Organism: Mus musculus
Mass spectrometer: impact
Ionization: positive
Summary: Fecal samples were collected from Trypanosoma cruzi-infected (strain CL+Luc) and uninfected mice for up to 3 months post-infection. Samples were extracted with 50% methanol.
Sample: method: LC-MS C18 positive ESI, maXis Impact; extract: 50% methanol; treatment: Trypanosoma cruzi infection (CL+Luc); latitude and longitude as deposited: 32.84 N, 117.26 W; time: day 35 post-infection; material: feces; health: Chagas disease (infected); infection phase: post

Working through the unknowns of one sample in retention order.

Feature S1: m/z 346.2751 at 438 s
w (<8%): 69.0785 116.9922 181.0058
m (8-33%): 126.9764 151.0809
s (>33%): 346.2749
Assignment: Best ion formula, uncertain: C20H37NNaO2+. This ion alone may not settle the call.

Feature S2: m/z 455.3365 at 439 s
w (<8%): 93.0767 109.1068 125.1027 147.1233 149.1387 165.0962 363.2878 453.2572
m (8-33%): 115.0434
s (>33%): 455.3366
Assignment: Best ion formula, uncertain: C24H48NaO6+. This scan alone may not settle the call.

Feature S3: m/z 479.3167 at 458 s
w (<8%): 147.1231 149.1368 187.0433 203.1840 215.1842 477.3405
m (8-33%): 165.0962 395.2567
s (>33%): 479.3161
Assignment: Best ion formula, uncertain: C29H44NaO4+. This scan alone may not settle the call.
